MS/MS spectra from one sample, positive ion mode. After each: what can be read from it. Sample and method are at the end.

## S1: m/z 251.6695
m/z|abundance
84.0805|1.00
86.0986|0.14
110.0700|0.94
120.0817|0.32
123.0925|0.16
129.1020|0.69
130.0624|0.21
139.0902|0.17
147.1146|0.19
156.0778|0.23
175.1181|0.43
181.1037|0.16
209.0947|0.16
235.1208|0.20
Not annotated. tR 201 s.

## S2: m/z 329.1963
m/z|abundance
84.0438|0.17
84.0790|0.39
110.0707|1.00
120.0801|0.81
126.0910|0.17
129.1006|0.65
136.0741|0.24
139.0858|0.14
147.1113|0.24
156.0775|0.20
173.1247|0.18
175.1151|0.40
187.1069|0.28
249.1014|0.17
Small ions: 147.1113 C6H15N2O2+, 84.0790 C5H10N+. tR 202 s.

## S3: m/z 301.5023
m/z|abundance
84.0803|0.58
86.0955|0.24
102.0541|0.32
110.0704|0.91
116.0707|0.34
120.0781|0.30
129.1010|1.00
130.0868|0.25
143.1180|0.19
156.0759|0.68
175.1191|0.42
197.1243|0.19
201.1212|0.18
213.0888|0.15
Small ions: 86.0955 C5H12N+, 84.0803 C5H10N+. tR 205 s.

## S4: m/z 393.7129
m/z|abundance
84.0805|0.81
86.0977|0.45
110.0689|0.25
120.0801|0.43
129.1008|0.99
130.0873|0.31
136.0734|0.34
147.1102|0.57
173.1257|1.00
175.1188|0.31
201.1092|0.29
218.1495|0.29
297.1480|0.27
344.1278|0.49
Small ions: 86.0977 C5H12N+, 84.0805 C5H10N+. tR 205 s.

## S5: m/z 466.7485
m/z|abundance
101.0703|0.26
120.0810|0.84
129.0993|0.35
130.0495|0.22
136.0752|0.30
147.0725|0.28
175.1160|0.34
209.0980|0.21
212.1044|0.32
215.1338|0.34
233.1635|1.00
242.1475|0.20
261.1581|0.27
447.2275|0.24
Small ions: 101.0703 C4H9N2O+. tR 208 s.

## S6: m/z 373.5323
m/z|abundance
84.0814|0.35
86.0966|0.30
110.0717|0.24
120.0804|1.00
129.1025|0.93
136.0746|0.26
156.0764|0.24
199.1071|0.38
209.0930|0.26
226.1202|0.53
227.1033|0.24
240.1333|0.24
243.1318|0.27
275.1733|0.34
Small ions: 86.0966 C5H12N+, 84.0814 C5H10N+. tR 210 s.

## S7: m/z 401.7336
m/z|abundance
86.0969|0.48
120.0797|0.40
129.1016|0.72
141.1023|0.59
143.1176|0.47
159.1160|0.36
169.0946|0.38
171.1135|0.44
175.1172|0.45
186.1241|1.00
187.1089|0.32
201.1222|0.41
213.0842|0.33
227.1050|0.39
Small ions: 86.0969 C5H12N+. tR 211 s.

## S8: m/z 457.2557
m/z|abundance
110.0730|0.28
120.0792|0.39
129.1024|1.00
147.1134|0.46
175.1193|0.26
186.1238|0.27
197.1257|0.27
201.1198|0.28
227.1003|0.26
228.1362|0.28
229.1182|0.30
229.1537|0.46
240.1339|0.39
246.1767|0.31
Not annotated. tR 215 s.

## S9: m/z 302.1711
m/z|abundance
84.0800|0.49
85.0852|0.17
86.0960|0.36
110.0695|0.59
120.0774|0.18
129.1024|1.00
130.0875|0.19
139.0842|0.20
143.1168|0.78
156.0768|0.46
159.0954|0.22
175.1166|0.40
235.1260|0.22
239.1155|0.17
Small ions: 86.0960 C5H12N+, 84.0800 C5H10N+. Tentative formulas, best first: C13H24N3O5+, score 0.13. tR 216 s.

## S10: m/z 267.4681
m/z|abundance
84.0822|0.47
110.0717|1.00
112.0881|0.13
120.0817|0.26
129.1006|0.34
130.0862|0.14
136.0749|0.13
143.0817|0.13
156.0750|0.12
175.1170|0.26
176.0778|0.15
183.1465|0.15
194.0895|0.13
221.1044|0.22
Unknown. tR 216 s.

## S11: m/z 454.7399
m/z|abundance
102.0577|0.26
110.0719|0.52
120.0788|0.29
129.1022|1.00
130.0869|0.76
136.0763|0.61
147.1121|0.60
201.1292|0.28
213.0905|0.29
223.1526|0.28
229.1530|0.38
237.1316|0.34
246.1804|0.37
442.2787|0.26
No confident match or formula. tR 217 s.

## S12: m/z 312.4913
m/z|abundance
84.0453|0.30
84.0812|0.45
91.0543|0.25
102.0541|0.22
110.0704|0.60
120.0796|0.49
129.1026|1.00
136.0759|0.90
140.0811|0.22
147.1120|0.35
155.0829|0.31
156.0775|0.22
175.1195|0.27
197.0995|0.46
Small ions: 102.0541 C4H8NO2+, 84.0812 C5H10N+, 84.0453 C4H6NO+. tR 217 s.

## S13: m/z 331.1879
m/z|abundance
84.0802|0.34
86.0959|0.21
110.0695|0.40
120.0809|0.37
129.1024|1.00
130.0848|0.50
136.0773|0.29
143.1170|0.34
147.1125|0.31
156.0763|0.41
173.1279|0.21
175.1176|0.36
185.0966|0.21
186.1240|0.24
Small ions: 86.0959 C5H12N+, 84.0802 C5H10N+. tR 217 s.

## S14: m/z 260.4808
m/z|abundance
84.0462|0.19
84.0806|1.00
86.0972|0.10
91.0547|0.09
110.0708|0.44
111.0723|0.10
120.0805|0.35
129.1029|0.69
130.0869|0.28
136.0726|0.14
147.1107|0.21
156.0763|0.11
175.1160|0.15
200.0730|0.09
Unassigned. tR 220 s.

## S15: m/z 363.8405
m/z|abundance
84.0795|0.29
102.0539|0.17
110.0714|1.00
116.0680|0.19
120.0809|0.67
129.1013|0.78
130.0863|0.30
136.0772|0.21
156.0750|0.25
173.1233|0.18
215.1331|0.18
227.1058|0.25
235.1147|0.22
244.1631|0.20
Small ions: 102.0539 C4H8NO2+, 84.0795 C5H10N+. tR 220 s.

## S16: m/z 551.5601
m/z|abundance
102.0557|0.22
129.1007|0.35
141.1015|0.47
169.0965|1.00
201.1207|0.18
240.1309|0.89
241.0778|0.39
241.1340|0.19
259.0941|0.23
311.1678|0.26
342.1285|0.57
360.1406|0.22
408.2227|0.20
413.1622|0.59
Small ions: 102.0557 C4H8NO2+. tR 221 s.

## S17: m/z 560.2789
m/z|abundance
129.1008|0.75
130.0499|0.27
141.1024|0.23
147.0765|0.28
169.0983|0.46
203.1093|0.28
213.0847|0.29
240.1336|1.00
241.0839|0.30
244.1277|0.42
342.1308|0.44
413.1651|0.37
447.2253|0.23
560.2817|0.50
Not annotated. tR 224 s.

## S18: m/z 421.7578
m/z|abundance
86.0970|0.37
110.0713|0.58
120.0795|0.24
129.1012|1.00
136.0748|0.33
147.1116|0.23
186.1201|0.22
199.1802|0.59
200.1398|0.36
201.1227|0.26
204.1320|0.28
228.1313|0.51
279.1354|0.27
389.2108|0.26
Small ions: 147.1116 C6H15N2O2+, 86.0970 C5H12N+. tR 226 s.

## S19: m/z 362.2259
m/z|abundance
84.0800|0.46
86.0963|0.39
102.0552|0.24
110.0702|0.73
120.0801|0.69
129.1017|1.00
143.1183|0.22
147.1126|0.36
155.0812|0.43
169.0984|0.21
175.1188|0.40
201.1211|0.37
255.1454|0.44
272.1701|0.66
Small ions: 102.0552 C4H8NO2+, 86.0963 C5H12N+, 84.0800 C5H10N+. tR 226 s.

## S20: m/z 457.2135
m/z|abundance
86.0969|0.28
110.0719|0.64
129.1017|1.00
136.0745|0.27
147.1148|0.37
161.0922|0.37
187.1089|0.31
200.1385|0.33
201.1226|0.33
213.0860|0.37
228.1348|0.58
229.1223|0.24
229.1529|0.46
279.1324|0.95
Small ions: 86.0969 C5H12N+. tR 226 s.

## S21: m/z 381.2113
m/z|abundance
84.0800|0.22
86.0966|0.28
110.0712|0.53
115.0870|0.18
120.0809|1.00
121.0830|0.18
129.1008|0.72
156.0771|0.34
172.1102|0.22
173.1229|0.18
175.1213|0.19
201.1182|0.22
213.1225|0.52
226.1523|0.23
Small ions: 115.0870 C5H11N2O+, 86.0966 C5H12N+, 84.0800 C5H10N+. tR 228 s.

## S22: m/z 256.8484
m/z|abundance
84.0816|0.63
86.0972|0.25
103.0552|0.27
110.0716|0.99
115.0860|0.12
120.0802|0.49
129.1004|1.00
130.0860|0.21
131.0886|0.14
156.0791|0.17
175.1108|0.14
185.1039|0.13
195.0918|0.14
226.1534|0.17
Unassigned. tR 228 s.

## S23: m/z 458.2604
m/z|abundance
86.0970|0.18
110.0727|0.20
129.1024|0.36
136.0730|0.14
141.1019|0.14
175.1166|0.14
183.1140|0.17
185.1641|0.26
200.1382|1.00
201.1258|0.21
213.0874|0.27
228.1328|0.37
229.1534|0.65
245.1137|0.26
Small ions: 86.0970 C5H12N+. tR 228 s.

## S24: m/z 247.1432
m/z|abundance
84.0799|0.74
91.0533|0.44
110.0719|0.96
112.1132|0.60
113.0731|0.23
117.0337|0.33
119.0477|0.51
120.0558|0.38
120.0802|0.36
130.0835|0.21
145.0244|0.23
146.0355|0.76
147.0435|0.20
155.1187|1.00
Small ions: 112.1132 C7H14N+, 84.0799 C5H10N+. Tentative formulas, best first: C14H19N2O2+, score 0.49. tR 230 s.

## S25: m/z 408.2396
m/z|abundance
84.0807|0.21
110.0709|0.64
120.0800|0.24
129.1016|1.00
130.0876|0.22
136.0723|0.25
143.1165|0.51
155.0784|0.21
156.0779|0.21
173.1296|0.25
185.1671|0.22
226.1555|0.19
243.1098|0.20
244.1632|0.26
Small ions: 84.0807 C5H10N+. tR 230 s.

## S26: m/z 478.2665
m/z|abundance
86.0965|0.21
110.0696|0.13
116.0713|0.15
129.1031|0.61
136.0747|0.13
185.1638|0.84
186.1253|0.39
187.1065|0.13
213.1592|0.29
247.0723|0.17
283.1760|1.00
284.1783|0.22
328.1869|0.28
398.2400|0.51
Small ions: 116.0713 C5H10NO2+, 86.0965 C5H12N+. tR 233 s.

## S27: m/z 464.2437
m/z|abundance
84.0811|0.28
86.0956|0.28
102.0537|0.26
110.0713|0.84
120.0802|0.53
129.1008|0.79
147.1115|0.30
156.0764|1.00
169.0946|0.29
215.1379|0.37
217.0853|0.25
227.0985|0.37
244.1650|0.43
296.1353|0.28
Small ions: 147.1115 C6H15N2O2+, 102.0537 C4H8NO2+, 86.0956 C5H12N+, 84.0811 C5H10N+. tR 233 s.

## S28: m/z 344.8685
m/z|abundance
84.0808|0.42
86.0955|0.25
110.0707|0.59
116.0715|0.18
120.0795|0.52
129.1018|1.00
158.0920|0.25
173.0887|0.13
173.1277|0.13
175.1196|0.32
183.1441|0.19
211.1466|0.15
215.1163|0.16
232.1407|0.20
Small ions: 116.0715 C5H10NO2+, 86.0955 C5H12N+, 84.0808 C5H10N+. tR 234 s.

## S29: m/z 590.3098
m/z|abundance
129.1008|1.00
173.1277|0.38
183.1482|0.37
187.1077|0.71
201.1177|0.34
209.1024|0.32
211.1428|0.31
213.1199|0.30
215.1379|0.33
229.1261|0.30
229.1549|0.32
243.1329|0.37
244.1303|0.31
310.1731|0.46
Unassigned. tR 235 s.

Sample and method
Species: Mus musculus
Instrument: maXis
Preparation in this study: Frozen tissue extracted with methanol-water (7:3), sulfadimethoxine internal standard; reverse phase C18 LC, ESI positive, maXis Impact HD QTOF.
Run details: material: duodenum; treatment: gavage of Glycocholic acid; method: C18 reverse phase, ESI positive, maXis Impact HD; background: antibiotic treated (ampicillin, vancomycin, neomycin, metronidazole); extract: methanol-water (7:3); health: healthy
Dataset: Antibiotic Mice All Tissue
Repository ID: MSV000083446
